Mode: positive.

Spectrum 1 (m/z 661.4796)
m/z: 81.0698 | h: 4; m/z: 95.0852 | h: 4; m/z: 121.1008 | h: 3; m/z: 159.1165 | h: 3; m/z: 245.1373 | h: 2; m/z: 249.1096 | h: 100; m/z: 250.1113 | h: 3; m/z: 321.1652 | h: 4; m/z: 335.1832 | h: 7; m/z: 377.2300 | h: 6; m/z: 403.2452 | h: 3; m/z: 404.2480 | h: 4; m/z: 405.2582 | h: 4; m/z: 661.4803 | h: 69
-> Candidate ion formulas, none certain: C38H65N2O7+ (92% of fragment height). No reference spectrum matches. It comes off at 424 s.

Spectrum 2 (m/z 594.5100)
m/z: 55.0547 | h: 9 | ion: C4H7+; m/z: 70.0654 | h: 22; m/z: 81.0700 | h: 30 | ion: C6H9+; m/z: 83.0492 | h: 10 | ion: C5H7O+; m/z: 83.0858 | h: 9 | ion: C6H11+; m/z: 85.0650 | h: 36 | ion: C5H9O+; m/z: 93.0699 | h: 23 | ion: C7H9+; m/z: 95.0854 | h: 27 | ion: C7H11+; m/z: 99.0441 | h: 100 | ion: C5H7O2+; m/z: 101.0597 | h: 43 | ion: C5H9O2+; m/z: 105.0699 | h: 28 | ion: C8H9+; m/z: 107.0855 | h: 11 | ion: C8H11+; m/z: 109.1012 | h: 25 | ion: C8H13+; m/z: 113.0596 | h: 29 | ion: C6H9O2+; m/z: 119.0852 | h: 11 | ion: C9H11+; m/z: 121.1010 | h: 20; m/z: 129.0547 | h: 9 | ion: C6H9O3+; m/z: 131.0855 | h: 8 | ion: C10H11+; m/z: 133.1010 | h: 64; m/z: 135.1169 | h: 8; m/z: 142.9387 | h: 12; m/z: 145.1012 | h: 8; m/z: 147.1167 | h: 29; m/z: 151.1116 | h: 22 | ion: C10H15O+; m/z: 157.1017 | h: 8 | ion: C12H13+; m/z: 165.1271 | h: 13 | ion: C11H17O+; m/z: 175.1114 | h: 75 | ion: C12H15O+; m/z: 193.1224 | h: 95 | ion: C12H17O2+; m/z: 211.1324 | h: 98 | ion: C12H19O3+; m/z: 282.2791 | h: 21 | ion: C18H36NO+; m/z: 309.3252 | h: 30; m/z: 310.3089 | h: 90 | ion: C20H40NO+; m/z: 311.1959 | h: 11; m/z: 311.3115 | h: 21; m/z: 327.3384 | h: 21; m/z: 490.3885 | h: 19
-> Ion formula probably C36H68NO5+. This scan alone may not settle the call. Confidence 0.67. It comes off at 432 s.

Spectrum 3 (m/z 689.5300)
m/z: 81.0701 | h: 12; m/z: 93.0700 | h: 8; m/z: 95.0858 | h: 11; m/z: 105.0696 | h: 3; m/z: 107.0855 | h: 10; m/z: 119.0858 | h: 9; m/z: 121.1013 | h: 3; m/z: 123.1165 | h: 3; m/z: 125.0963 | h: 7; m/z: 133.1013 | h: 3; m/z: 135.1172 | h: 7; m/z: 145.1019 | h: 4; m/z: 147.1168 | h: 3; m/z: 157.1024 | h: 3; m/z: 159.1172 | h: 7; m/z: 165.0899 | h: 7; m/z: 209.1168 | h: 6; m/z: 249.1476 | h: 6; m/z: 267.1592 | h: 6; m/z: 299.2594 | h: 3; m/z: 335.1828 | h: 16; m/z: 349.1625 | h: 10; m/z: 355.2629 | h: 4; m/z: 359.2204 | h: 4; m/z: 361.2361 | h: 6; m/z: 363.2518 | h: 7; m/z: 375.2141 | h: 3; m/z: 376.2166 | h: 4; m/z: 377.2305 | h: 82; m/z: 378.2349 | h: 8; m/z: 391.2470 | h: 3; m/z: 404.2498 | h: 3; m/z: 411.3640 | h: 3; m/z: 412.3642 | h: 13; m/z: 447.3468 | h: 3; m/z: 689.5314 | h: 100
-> Fragments with one fitting formula: 159.1172 C12H15+, 119.0858 C9H11+, 107.0855 C8H11+, 95.0858 C7H11+, 93.0700 C7H9+, 81.0701 C6H9+. Candidate ion formulas, none certain: C37H73N2O9+ (96% of fragment height). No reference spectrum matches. It comes off at 429 s.

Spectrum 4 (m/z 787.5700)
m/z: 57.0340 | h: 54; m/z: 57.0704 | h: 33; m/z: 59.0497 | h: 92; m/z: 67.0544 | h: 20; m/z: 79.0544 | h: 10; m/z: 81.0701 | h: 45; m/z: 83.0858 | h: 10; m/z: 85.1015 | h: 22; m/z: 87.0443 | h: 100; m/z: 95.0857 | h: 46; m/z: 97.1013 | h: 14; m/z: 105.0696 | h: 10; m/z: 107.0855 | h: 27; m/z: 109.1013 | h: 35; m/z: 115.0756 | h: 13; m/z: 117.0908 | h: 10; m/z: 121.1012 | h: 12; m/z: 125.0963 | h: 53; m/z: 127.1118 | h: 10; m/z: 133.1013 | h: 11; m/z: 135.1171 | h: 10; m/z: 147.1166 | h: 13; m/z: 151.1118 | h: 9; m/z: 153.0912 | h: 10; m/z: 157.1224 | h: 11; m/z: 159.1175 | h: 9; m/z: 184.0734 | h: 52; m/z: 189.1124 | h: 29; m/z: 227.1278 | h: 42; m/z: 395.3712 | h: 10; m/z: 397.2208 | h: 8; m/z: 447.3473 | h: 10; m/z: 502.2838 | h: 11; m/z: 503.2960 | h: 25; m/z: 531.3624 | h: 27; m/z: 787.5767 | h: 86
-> Fragments with one fitting formula: 159.1175 C12H15+, 109.1013 C8H13+, 107.0855 C8H11+, 105.0696 C8H9+, 97.1013 C7H13+, 95.0857 C7H11+, 87.0443 C4H7O2+, 85.1015 C6H13+, 83.0858 C6H11+, 81.0701 C6H9+, 79.0544 C6H7+, 67.0544 C5H7+, 59.0497 C3H7O+, 57.0704 C4H9+, 57.0340 C3H5O+. No formula scored well. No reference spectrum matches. It comes off at 429 s.

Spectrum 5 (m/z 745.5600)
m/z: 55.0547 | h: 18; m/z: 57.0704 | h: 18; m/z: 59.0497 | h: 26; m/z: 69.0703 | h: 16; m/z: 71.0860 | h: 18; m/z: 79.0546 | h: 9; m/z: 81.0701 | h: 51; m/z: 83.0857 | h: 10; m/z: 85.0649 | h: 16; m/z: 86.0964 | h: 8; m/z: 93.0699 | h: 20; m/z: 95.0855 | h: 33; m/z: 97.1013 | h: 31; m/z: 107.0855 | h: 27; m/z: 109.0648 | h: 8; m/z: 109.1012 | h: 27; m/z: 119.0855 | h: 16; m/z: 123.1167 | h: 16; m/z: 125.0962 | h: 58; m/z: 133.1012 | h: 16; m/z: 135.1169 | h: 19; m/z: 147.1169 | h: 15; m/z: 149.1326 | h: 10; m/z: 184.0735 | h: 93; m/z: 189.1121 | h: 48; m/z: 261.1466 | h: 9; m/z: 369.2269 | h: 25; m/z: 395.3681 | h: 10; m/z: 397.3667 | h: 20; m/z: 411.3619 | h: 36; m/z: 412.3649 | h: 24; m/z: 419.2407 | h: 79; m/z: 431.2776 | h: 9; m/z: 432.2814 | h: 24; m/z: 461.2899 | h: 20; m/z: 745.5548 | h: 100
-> Fragments with one fitting formula: 149.1326 C11H17+, 123.1167 C9H15+, 119.0855 C9H11+, 109.1012 C8H13+, 107.0855 C8H11+, 97.1013 C7H13+, 95.0855 C7H11+, 93.0699 C7H9+, 86.0964 C5H12N+, 83.0857 C6H11+, 81.0701 C6H9+, 79.0546 C6H7+, 71.0860 C5H11+, 69.0703 C5H9+, 59.0497 C3H7O+, 57.0704 C4H9+, 55.0547 C4H7+. No formula scored well. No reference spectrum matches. It comes off at 428 s.

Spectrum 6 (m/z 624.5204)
m/z: 71.0495 | h: 5 | ion: C4H7O+; m/z: 81.0700 | h: 6 | ion: C6H9+; m/z: 93.0700 | h: 7 | ion: C7H9+; m/z: 95.0856 | h: 11 | ion: C7H11+; m/z: 99.0441 | h: 24 | ion: C5H7O2+; m/z: 101.0598 | h: 7 | ion: C5H9O2+; m/z: 107.0855 | h: 7 | ion: C8H11+; m/z: 109.1013 | h: 14 | ion: C8H13+; m/z: 111.0804 | h: 6 | ion: C7H11O+; m/z: 119.0855 | h: 6 | ion: C9H11+; m/z: 121.1012 | h: 7; m/z: 125.0598 | h: 12 | ion: C7H9O2+; m/z: 125.0961 | h: 11; m/z: 133.1012 | h: 14; m/z: 137.0961 | h: 6 | ion: C9H13O+; m/z: 139.0752 | h: 8 | ion: C8H11O2+; m/z: 139.1118 | h: 7 | ion: C9H15O+; m/z: 145.1011 | h: 7; m/z: 149.0962 | h: 12 | ion: C10H13O+; m/z: 149.1329 | h: 5 | ion: C11H17+; m/z: 151.1119 | h: 18 | ion: C10H15O+; m/z: 153.0910 | h: 26 | ion: C9H13O2+; m/z: 165.0911 | h: 28 | ion: C10H13O2+; m/z: 167.1067 | h: 30 | ion: C10H15O2+; m/z: 177.0913 | h: 6 | ion: C11H13O2+; m/z: 183.1016 | h: 100 | ion: C10H15O3+; m/z: 195.1016 | h: 49 | ion: C11H15O3+; m/z: 209.1171 | h: 14 | ion: C12H17O3+; m/z: 211.0944 | h: 6; m/z: 213.1121 | h: 23 | ion: C11H17O4+; m/z: 235.1696 | h: 5 | ion: C15H23O2+; m/z: 259.1692 | h: 12 | ion: C17H23O2+; m/z: 277.1794 | h: 35 | ion: C17H25O3+; m/z: 295.1899 | h: 48 | ion: C17H27O4+; m/z: 411.3616 | h: 5; m/z: 447.3466 | h: 5
-> Ion formula probably C37H70NO6+. Confidence 0.52. It comes off at 428 s.

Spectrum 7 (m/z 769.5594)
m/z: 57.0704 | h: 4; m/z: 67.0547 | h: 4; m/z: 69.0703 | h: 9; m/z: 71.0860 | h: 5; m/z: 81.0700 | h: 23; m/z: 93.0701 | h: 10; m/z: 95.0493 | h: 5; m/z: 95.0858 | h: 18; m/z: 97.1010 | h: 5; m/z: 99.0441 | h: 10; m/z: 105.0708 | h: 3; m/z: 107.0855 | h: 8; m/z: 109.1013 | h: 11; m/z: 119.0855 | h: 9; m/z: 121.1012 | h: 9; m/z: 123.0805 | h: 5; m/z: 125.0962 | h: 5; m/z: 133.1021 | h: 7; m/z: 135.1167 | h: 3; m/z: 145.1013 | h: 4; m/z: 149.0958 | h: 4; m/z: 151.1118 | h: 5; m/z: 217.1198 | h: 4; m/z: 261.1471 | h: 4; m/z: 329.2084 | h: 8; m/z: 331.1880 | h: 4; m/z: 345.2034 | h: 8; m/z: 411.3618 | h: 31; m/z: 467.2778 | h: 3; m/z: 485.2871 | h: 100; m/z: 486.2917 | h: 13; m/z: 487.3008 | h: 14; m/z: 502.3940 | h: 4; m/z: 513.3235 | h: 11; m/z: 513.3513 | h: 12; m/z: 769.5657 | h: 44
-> Fragments with one fitting formula: 119.0855 C9H11+, 109.1013 C8H13+, 107.0855 C8H11+, 95.0858 C7H11+, 93.0701 C7H9+, 81.0700 C6H9+, 69.0703 C5H9+. No formula scored well. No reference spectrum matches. It comes off at 427 s.

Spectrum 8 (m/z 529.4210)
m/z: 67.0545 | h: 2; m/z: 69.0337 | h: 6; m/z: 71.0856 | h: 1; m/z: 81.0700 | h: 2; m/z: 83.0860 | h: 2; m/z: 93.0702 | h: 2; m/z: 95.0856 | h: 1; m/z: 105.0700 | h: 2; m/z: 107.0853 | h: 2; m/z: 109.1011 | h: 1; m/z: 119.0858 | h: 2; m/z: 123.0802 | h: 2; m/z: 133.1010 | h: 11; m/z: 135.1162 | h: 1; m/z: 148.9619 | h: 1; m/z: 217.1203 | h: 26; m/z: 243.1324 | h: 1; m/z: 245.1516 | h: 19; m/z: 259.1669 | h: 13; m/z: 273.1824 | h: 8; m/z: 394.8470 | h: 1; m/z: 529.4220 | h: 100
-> Fragments with one fitting formula: 119.0858 C9H11+, 109.1011 C8H13+, 107.0853 C8H11+, 105.0700 C8H9+, 95.0856 C7H11+, 93.0702 C7H9+, 83.0860 C6H11+, 81.0700 C6H9+, 67.0545 C5H7+. No formula scored well. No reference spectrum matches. It comes off at 429 s.

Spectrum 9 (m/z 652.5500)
m/z: 67.0546 | h: 23 | ion: C5H7+; m/z: 81.0702 | h: 54 | ion: C6H9+; m/z: 93.0699 | h: 59 | ion: C7H9+; m/z: 95.0856 | h: 75 | ion: C7H11+; m/z: 99.0440 | h: 27 | ion: C5H7O2+; m/z: 101.0596 | h: 18 | ion: C5H9O2+; m/z: 105.0700 | h: 26 | ion: C8H9+; m/z: 107.0856 | h: 40 | ion: C8H11+; m/z: 109.0648 | h: 17 | ion: C7H9O+; m/z: 109.1011 | h: 42 | ion: C8H13+; m/z: 111.0805 | h: 25 | ion: C7H11O+; m/z: 119.0855 | h: 38 | ion: C9H11+; m/z: 121.1013 | h: 31; m/z: 123.1168 | h: 15 | ion: C9H15+; m/z: 125.0959 | h: 15; m/z: 133.1012 | h: 29; m/z: 135.1164 | h: 24; m/z: 137.0960 | h: 100 | ion: C9H13O+; m/z: 141.0910 | h: 16 | ion: C8H13O2+; m/z: 145.1012 | h: 20; m/z: 147.1170 | h: 19; m/z: 149.0960 | h: 28 | ion: C10H13O+; m/z: 149.1324 | h: 15 | ion: C11H17+; m/z: 151.1119 | h: 39 | ion: C10H15O+; m/z: 155.1067 | h: 48 | ion: C9H15O2+; m/z: 159.1173 | h: 15 | ion: C12H15+; m/z: 163.1114 | h: 23 | ion: C11H15O+; m/z: 167.1068 | h: 27 | ion: C10H15O2+; m/z: 183.1017 | h: 20 | ion: C10H15O3+; m/z: 195.1016 | h: 20 | ion: C11H15O3+; m/z: 339.2893 | h: 17; m/z: 395.2544 | h: 26; m/z: 396.2585 | h: 18; m/z: 397.2725 | h: 50; m/z: 411.3617 | h: 34; m/z: 447.3484 | h: 16
-> Ion formula probably C37H75NNaO6+. Another ion of the same compound would help confirm this. Confidence 0.57. It comes off at 432 s.

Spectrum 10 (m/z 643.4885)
m/z: 57.0340 | h: 2; m/z: 57.0703 | h: 11 | ion: C4H9+; m/z: 59.0496 | h: 6 | ion: C3H7O+; m/z: 67.0547 | h: 2; m/z: 69.0702 | h: 2; m/z: 71.0858 | h: 7 | ion: C5H11+; m/z: 73.0287 | h: 14 | ion: C3H5O2+; m/z: 81.0700 | h: 9 | ion: C6H9+; m/z: 85.1012 | h: 5 | ion: C6H13+; m/z: 87.0442 | h: 12 | ion: C4H7O2+; m/z: 89.0596 | h: 6; m/z: 93.0696 | h: 2; m/z: 95.0860 | h: 9 | ion: C7H11+; m/z: 107.0855 | h: 3; m/z: 109.1013 | h: 5 | ion: C8H13+; m/z: 119.0853 | h: 3; m/z: 121.1012 | h: 3; m/z: 123.1168 | h: 3; m/z: 133.0858 | h: 6; m/z: 133.1017 | h: 2; m/z: 145.1014 | h: 2; m/z: 147.1164 | h: 3; m/z: 173.1174 | h: 3; m/z: 261.1462 | h: 5 | ion: C14H22NaO3+; m/z: 317.1725 | h: 33 | ion: C17H26NaO4+; m/z: 318.1767 | h: 2; m/z: 319.1873 | h: 6 | ion: C17H28NaO4+; m/z: 331.1877 | h: 8 | ion: C18H28NaO4+; m/z: 345.2027 | h: 2; m/z: 345.2404 | h: 5; m/z: 359.2195 | h: 35 | ion: C20H32NaO4+; m/z: 387.2509 | h: 100 | ion: C22H36NaO4+; m/z: 388.2537 | h: 9; m/z: 643.4904 | h: 77 | ion: precursor
-> Ion formula probably C38H68NaO6+. Confidence 0.70. It comes off at 432 s.

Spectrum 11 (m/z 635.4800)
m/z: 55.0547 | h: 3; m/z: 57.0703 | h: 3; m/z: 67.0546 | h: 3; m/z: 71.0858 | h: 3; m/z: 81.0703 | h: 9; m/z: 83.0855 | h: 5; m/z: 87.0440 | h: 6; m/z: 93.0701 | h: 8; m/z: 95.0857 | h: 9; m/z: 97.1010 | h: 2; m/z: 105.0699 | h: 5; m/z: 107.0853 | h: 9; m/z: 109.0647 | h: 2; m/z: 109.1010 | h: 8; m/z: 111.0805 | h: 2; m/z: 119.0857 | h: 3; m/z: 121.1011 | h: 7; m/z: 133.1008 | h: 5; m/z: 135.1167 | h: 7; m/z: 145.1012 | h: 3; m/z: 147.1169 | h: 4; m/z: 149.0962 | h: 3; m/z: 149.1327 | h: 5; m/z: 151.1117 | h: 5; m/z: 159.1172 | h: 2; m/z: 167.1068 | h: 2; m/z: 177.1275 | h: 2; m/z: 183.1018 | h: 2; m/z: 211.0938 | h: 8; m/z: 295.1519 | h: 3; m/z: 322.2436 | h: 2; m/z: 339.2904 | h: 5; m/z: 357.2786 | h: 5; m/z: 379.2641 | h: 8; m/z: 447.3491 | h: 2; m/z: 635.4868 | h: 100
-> Fragments with one fitting formula: 159.1172 C12H15+, 149.1327 C11H17+, 119.0857 C9H11+, 109.1010 C8H13+, 107.0853 C8H11+, 105.0699 C8H9+, 97.1010 C7H13+, 95.0857 C7H11+, 93.0701 C7H9+, 87.0440 C4H7O2+, 83.0855 C6H11+, 81.0703 C6H9+, 71.0858 C5H11+, 67.0546 C5H7+, 57.0703 C4H9+, 55.0547 C4H7+. No formula scored well. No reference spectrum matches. It comes off at 427 s.

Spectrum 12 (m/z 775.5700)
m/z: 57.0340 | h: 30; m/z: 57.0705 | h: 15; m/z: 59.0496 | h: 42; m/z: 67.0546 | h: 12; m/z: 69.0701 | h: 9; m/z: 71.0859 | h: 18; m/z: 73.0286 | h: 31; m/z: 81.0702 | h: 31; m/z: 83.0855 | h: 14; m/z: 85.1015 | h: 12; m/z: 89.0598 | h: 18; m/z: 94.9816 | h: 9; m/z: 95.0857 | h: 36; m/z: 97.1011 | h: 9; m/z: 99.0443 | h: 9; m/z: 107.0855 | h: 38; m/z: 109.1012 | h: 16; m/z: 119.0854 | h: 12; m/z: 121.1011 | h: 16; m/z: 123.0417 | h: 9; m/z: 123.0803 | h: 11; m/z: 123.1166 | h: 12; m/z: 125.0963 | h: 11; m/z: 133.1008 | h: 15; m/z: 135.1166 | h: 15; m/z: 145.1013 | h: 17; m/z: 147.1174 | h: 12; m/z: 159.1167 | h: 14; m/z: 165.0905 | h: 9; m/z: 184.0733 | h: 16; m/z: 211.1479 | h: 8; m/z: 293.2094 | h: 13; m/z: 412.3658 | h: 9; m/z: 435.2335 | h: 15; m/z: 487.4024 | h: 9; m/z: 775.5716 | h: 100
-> Fragments with one fitting formula: 159.1167 C12H15+, 123.1166 C9H15+, 119.0854 C9H11+, 109.1012 C8H13+, 107.0855 C8H11+, 97.1011 C7H13+, 95.0857 C7H11+, 89.0598 C4H9O2+, 85.1015 C6H13+, 83.0855 C6H11+, 81.0702 C6H9+, 73.0286 C3H5O2+, 71.0859 C5H11+, 69.0701 C5H9+, 67.0546 C5H7+, 59.0496 C3H7O+, 57.0705 C4H9+, 57.0340 C3H5O+. Often a marker: 89.0598 (polyethylene glycol unit); isomers are possible. No formula scored well. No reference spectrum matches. It comes off at 429 s.

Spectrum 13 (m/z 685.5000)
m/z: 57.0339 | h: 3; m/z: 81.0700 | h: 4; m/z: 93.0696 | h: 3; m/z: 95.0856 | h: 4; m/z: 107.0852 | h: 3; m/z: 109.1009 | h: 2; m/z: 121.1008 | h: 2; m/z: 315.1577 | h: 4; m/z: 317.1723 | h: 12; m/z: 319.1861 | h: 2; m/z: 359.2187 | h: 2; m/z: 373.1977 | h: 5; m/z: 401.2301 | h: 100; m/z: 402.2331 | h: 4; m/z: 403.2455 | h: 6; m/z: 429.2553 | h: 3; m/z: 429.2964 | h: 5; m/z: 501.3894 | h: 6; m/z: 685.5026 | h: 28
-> Candidate ion formulas, none certain: C40H70NaO7+ (92% of fragment height); C37H69N2O9+ (92% of fragment height). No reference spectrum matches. It comes off at 426 s.

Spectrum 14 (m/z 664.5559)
m/z: 81.0701 | h: 55 | ion: C6H9+; m/z: 87.0441 | h: 21 | ion: C4H7O2+; m/z: 93.0699 | h: 36 | ion: C7H9+; m/z: 95.0855 | h: 37 | ion: C7H11+; m/z: 99.0438 | h: 19 | ion: C5H7O2+; m/z: 101.0598 | h: 25 | ion: C5H9O2+; m/z: 105.0697 | h: 22 | ion: C8H9+; m/z: 107.0856 | h: 44 | ion: C8H11+; m/z: 109.1012 | h: 25 | ion: C8H13+; m/z: 111.0803 | h: 26 | ion: C7H11O+; m/z: 119.0857 | h: 56 | ion: C9H11+; m/z: 121.1011 | h: 32; m/z: 123.0805 | h: 24; m/z: 125.0960 | h: 42; m/z: 133.1011 | h: 29; m/z: 135.1168 | h: 52; m/z: 139.1117 | h: 19 | ion: C9H15O+; m/z: 145.1015 | h: 61; m/z: 147.1170 | h: 19; m/z: 149.0961 | h: 31 | ion: C10H13O+; m/z: 149.1324 | h: 33 | ion: C11H17+; m/z: 151.1122 | h: 21 | ion: C10H15O+; m/z: 157.1010 | h: 22 | ion: C12H13+; m/z: 159.1171 | h: 41 | ion: C12H15+; m/z: 165.0912 | h: 19 | ion: C10H13O2+; m/z: 167.1068 | h: 62 | ion: C10H15O2+; m/z: 183.1016 | h: 40 | ion: C10H15O3+; m/z: 185.1314 | h: 19 | ion: C14H17+; m/z: 195.1015 | h: 45 | ion: C11H15O3+; m/z: 201.1637 | h: 35 | ion: C15H21+; m/z: 209.1174 | h: 100 | ion: C12H17O3+; m/z: 213.1637 | h: 28 | ion: C16H21+; m/z: 249.1477 | h: 35 | ion: C15H21O3+; m/z: 267.1589 | h: 81 | ion: C15H23O4+; m/z: 345.2418 | h: 26 | ion: C22H33O3+; m/z: 355.2631 | h: 59 | ion: C24H35O2+
-> Ion formula probably C40H74NO6+. Confidence 0.53. It comes off at 429 s.

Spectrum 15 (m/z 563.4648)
m/z: 55.0547 | h: 2; m/z: 81.0701 | h: 9 | ion: C6H9+; m/z: 85.0649 | h: 2; m/z: 93.0699 | h: 5 | ion: C7H9+; m/z: 95.0856 | h: 6 | ion: C7H11+; m/z: 99.0441 | h: 5 | ion: C5H7O2+; m/z: 101.0599 | h: 4; m/z: 105.0699 | h: 16 | ion: C8H9+; m/z: 107.0855 | h: 7 | ion: C8H11+; m/z: 109.1012 | h: 4 | ion: C8H13+; m/z: 119.0856 | h: 17 | ion: C9H11+; m/z: 121.1012 | h: 9; m/z: 133.1011 | h: 3; m/z: 145.1012 | h: 7; m/z: 147.1169 | h: 19; m/z: 148.1205 | h: 3; m/z: 149.0957 | h: 2; m/z: 157.1010 | h: 2; m/z: 159.1172 | h: 4; m/z: 161.1324 | h: 3; m/z: 167.1071 | h: 3; m/z: 169.1011 | h: 5 | ion: C13H13+; m/z: 183.1166 | h: 3; m/z: 201.1641 | h: 4; m/z: 223.1306 | h: 100 | ion: C11H20NaO3+; m/z: 224.1341 | h: 4; m/z: 225.1639 | h: 4; m/z: 235.1308 | h: 6 | ion: C12H20NaO3+; m/z: 236.1331 | h: 4; m/z: 243.1746 | h: 3; m/z: 261.1849 | h: 11 | ion: C17H25O2+; m/z: 262.1877 | h: 3; m/z: 262.2519 | h: 3; m/z: 264.2685 | h: 16; m/z: 265.2719 | h: 6; m/z: 563.4666 | h: 24 | ion: precursor
-> Ion formula probably C33H64NaO5+. Another ion of the same compound would help confirm this. Confidence 0.62. It comes off at 426 s.

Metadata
Organism or sample type: Homo sapiens
Instrument: Q Exactive
Preparation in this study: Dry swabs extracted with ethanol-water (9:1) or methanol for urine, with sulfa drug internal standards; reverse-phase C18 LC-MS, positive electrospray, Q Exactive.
Sample: method: C18 positive ESI, Q Exactive; extract: ethanol-water (9:1); clinical group: healthy; material: feces
Dataset: Amerindians UrbanizationGradient
Repository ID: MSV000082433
